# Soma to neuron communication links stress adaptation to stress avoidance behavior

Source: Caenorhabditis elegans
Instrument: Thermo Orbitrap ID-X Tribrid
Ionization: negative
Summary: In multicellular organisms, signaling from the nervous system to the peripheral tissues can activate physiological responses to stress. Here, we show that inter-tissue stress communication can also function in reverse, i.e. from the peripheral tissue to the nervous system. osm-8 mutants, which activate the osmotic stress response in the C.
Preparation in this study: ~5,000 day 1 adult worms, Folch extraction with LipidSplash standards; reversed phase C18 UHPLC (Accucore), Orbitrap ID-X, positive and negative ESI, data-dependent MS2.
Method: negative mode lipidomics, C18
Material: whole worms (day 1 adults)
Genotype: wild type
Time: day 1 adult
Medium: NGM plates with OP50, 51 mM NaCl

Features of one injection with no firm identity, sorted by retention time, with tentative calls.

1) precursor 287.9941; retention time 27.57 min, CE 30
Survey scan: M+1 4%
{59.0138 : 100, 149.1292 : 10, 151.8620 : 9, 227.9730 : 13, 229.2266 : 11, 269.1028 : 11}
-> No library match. Candidate ion formulas, none certain: C6H11NO8PS-, score 0.21. Losses from the precursor: C2H4O2 to 227.9730.

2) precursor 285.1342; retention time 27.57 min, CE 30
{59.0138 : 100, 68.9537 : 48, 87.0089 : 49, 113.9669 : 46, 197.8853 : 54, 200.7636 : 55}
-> Composition C14H21O6-; not identified further. A better scan would help confirm this. The spectrum may be mixed.

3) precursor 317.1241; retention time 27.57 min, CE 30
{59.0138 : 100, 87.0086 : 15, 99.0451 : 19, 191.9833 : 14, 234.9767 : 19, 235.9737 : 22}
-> Tentative composition C14H21O8-. Another ion of the same compound would help confirm this. The spectrum may be mixed.
Fragment ions: m/z 59.0138 C2H3O2-; m/z 87.0086 C3H3O3-; m/z 99.0451 C5H7O2-

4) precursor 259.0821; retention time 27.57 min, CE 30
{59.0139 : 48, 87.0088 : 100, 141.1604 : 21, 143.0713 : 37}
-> Ion C11H15O7-, likely [M-H]- of C11H16O7; structure open. The spectrum may be mixed.
Fragment ions: m/z 59.0139 C2H3O2-; m/z 87.0088 C3H3O3-; m/z 143.0713 C7H11O3-

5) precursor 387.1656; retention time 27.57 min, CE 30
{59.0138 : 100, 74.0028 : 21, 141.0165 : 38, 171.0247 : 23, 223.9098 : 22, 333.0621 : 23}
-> Composition C18H27O9-; not identified further. A better scan would help confirm this. The spectrum may be mixed.
Fragment ions: m/z 59.0138 C2H3O2-

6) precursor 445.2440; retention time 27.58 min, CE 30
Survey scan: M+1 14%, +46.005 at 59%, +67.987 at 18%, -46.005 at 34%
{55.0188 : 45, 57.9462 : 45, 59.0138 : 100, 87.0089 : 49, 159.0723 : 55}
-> Tentative composition C22H37O9-. A better scan would help confirm this.
Fragment ions: m/z 55.0188 C3H3O-; m/z 59.0138 C2H3O2-; m/z 87.0089 C3H3O3-

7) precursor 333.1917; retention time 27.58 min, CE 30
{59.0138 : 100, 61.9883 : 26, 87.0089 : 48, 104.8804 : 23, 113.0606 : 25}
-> Tentative composition C16H29O7-. A better scan would help confirm this. The spectrum may be mixed.
Fragment ions: m/z 59.0138 C2H3O2-; m/z 87.0089 C3H3O3-; m/z 113.0606 C6H9O2-

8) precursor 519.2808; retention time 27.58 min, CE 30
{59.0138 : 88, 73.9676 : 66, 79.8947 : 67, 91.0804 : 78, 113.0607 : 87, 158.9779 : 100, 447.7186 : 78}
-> Tentative composition C25H43O11-. Another ion of the same compound would help confirm this. Some main peaks are unassigned, so the spectrum may be mixed. The spectrum may be mixed.

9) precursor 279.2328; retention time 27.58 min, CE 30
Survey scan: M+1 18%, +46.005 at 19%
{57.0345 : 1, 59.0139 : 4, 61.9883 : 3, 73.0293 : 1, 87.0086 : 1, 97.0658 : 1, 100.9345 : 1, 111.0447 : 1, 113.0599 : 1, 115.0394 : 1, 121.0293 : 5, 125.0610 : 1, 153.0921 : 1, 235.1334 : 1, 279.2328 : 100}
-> Composition C18H31O2-; not identified further.

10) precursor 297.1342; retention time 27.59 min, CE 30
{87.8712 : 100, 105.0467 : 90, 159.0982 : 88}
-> Tentative composition C15H21O6-. A better scan would help confirm this. The spectrum may be mixed.

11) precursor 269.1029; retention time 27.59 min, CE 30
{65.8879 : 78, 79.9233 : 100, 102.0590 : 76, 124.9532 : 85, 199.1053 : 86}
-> Composition C13H17O6-; not identified further. A better scan would help confirm this. The spectrum may be mixed.

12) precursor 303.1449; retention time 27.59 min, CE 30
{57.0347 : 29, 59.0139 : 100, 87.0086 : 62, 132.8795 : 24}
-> Tentative composition C14H23O7-. The spectrum may be mixed.
Fragment ions: m/z 57.0347 C3H5O-; m/z 59.0139 C2H3O2-; m/z 87.0086 C3H3O3-

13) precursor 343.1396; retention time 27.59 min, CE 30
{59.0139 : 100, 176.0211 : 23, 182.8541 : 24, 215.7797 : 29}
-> Tentative composition C16H23O8-. The spectrum may be mixed.
Fragment ions: m/z 59.0139 C2H3O2-

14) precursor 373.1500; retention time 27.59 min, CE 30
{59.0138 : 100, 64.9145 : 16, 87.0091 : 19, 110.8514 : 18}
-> Tentative composition C17H25O9-. The spectrum may be mixed.
Fragment ions: m/z 59.0138 C2H3O2-; m/z 87.0091 C3H3O3-

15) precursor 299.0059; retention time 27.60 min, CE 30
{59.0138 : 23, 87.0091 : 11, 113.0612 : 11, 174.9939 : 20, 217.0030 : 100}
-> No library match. Formula: undetermined. The spectrum may be mixed.
